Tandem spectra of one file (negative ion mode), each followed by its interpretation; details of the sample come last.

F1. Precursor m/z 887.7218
107.006 / 15
119.887 / 16
148.821 / 16
159.834 / 17
173.997 / 23
296.690 / 21
608.296 / 22
827.700 / 100 = C48H96N2O6P-
853.385 / 24
Annotation: Tentatively the lipid SM 44:1;O2 (C49H99N2O6P, [M+HCOO]-). Observed at 10.3 min. CE 35.

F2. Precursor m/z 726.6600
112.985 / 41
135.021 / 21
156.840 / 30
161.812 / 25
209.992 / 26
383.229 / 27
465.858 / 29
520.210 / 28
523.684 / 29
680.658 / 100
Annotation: Probably Cer 43:0;O3, C43H87NO4, as [M+HCOO]-. Much of the strong signal is not assigned to this ion. Observed at 10.4 min. CE 35.

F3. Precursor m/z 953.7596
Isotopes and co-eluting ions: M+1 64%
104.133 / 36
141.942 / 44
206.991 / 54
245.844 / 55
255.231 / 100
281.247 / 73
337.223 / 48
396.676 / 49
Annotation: Best ion formula, uncertain: C63H101O6-. Much of the strong signal is not assigned to this ion. Observed at 10.2 min. CE 35.

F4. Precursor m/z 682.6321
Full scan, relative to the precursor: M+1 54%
105.077 / 30
341.323 / 24 = C25H41-
394.097 / 23
636.627 / 100 = C41H82NO3-
Annotation: Best ion formula, uncertain: C42H84NO5-. Class: Sphingolipids. Observed at 10.3 min. CE 35.

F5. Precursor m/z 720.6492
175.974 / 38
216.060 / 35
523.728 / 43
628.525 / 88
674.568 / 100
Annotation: Best ion formula, uncertain: C45H86NO5-. A better scan would help confirm this. Much of the strong signal is not assigned to this ion. The spectrum may be mixed. Observed at 10.3 min. CE 35.

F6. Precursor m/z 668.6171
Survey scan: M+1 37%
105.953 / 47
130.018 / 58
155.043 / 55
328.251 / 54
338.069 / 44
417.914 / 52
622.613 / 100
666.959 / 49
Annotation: Best ion formula, uncertain: C41H82NO5-. Much of the strong signal is not assigned to this ion. Observed at 10.2 min. CE 35.

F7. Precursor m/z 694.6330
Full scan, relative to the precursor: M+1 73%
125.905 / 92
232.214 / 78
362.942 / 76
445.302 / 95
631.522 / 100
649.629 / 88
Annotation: Reads as inorganic or metal-containing ion. Observed at 10.2 min. CE 35.

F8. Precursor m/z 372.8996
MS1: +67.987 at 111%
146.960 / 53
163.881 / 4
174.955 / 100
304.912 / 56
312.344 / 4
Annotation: Reads as inorganic or metal-containing ion. Observed at 10.3 min. CE 35.

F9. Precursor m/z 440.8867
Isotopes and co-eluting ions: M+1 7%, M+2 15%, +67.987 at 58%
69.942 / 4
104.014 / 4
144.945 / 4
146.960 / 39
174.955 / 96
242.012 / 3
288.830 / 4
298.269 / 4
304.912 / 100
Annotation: Tentative formulas, best first: C12H8BrCl2N2O7- 0.14. Observed at 10.3 min. CE 35.

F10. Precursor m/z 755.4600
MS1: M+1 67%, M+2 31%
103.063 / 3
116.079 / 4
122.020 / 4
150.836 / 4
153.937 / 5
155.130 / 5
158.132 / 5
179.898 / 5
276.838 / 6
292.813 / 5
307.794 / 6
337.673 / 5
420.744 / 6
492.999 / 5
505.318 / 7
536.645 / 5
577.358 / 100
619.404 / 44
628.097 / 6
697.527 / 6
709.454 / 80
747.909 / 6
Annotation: Tentative formulas, best first: C40H67O13- 0.49. Neutral losses: CH2O2 to 709.454. Observed at 10.3 min. CE 35.

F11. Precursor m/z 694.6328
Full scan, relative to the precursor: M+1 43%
186.939 / 5
210.757 / 5
214.811 / 5
282.120 / 4
344.955 / 4
378.373 / 7 = C25H48NO-
392.388 / 20 = C26H50NO-
405.975 / 5
421.903 / 5
482.240 / 6
600.605 / 5 = C41H78NO-
612.003 / 4
618.613 / 6 = C41H80NO2-
630.521 / 6
648.533 / 9
648.627 / 100 = C42H82NO3-
Annotation: The ion is C43H84NO5-. A better scan would help confirm this. Observed at 10.3 min. CE 35.

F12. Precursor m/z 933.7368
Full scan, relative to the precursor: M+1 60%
99.862 / 13
107.132 / 15
139.880 / 15
144.924 / 15
177.127 / 21 = C12H17O-
255.231 / 100 = C16H31O2-
268.801 / 24
281.247 / 84 = C18H33O2-
293.211 / 54 = C18H29O3-
294.919 / 20
318.377 / 21
352.678 / 23
478.689 / 27
515.122 / 27
726.418 / 26
Annotation: Best ion formula, uncertain: C56H101O10-. Observed at 10.3 min. CE 35.

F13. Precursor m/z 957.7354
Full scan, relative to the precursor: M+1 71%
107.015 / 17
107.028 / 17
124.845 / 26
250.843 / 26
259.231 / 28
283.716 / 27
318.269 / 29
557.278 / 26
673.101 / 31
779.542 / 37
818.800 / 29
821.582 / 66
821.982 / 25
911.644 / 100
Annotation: Best ion formula, uncertain: C56H100F3O8-. This ion alone may not settle the call. Much of the strong signal is not assigned to this ion. Observed at 10.3 min. CE 35.

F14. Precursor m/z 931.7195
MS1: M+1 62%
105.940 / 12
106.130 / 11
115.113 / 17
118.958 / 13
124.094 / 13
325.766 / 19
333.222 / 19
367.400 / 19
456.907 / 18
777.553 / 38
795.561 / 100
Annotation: Best ion formula, uncertain: C56H99O10-. A better scan would help confirm this. Much of the strong signal is not assigned to this ion. Observed at 10.2 min. CE 35.

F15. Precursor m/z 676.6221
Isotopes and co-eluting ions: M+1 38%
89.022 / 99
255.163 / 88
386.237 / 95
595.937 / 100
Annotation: Best ion formula, uncertain: C43H82NO4-. This ion alone may not settle the call. Much of the strong signal is not assigned to this ion. Observed at 10.3 min. CE 35.

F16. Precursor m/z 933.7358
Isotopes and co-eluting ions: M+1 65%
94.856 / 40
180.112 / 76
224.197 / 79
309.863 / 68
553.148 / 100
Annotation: Best ion formula, uncertain: C56H101O10-. A better scan would help confirm this. Much of the strong signal is not assigned to this ion. Observed at 10.3 min. CE 35.

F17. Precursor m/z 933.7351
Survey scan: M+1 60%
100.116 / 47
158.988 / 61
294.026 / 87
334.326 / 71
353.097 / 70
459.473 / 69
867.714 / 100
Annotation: Best ion formula, uncertain: C56H101O10-. A better scan would help confirm this. Much of the strong signal is not assigned to this ion. Observed at 10.2 min. CE 35.

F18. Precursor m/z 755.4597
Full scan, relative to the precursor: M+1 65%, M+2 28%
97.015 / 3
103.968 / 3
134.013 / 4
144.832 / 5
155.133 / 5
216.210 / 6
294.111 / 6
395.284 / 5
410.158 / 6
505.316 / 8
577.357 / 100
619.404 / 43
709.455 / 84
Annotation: Tentative formulas, best first: C37H73O11P2- 0.31. Neutral losses: CH2O2 to 709.455. Observed at 10.4 min. CE 35.

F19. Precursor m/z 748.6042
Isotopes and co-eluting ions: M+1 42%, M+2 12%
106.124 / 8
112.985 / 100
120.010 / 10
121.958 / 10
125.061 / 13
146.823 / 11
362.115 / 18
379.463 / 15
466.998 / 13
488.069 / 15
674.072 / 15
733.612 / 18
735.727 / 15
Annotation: Best ion formula, uncertain: C43H83NNaO7-. This ion alone may not settle the call. Observed at 10.2 min. CE 35.

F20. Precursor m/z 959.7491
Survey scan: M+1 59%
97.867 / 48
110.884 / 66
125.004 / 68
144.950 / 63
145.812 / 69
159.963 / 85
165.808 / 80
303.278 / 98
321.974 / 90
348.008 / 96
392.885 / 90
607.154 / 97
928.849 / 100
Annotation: Best ion formula, uncertain: C65H99O5-. This ion alone may not settle the call. Much of the strong signal is not assigned to this ion. Observed at 10.2 min. CE 35.

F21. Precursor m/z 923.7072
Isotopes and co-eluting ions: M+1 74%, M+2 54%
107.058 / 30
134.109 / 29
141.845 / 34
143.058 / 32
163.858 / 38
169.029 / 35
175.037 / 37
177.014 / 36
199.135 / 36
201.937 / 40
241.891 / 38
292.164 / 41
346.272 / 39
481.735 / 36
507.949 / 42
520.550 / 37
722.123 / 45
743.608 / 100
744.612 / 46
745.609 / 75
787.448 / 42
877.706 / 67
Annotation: Best ion formula, uncertain: C61H93O6-. The selected precursor is its M+2 isotope peak. Observed at 10.2 min. CE 35.

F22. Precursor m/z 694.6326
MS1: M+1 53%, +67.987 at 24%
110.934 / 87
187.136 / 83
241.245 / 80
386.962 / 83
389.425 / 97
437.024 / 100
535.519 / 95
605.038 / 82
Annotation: Best ion formula, uncertain: C43H84NO5-. A better scan would help confirm this. Much of the strong signal is not assigned to this ion. Observed at 10.3 min. CE 35.

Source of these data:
Source: Homo sapiens
Acquired on: Obitrap ID-X Tribrid
Material: tibial bone
Method: HILIC, negative ESI, metabolomics
Clinical group: deceased body donor
Time: 2-10 days (fresh, pre-placement)
Decomposition stage: Fresh
Data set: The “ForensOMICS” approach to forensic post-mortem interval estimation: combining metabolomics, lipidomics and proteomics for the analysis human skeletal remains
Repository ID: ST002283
